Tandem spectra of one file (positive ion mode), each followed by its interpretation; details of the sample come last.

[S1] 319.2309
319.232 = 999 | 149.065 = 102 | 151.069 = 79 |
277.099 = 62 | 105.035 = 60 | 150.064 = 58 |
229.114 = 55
Tentative composition C20H31O3+. This scan alone may not settle the call. It comes off at 427 s.

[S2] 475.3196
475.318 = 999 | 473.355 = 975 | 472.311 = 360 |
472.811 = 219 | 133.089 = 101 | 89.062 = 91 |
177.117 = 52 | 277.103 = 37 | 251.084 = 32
Tentative composition C27H43N2O5+. The call may need more than this one scan. Some main peaks are unassigned, so the spectrum may be mixed. It comes off at 431 s.

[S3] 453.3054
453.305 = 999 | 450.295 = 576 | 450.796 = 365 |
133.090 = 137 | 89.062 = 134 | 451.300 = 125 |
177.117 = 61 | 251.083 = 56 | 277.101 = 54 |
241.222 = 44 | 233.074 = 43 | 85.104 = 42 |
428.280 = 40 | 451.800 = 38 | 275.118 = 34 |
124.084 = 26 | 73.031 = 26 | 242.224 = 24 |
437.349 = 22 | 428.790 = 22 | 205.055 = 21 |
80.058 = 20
Tentative composition C22H45O9+. The call may need more than this one scan. Some main peaks are unassigned, so the spectrum may be mixed. It comes off at 431 s.

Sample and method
Organism or sample type: Homo sapiens
Mass spectrometer: maXis
Preparation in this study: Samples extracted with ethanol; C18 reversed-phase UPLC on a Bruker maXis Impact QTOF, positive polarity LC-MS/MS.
Clinical group: healthy late preterm infant
Material: feces
Method: C18 RP-UPLC maXis Impact positive mode
Repository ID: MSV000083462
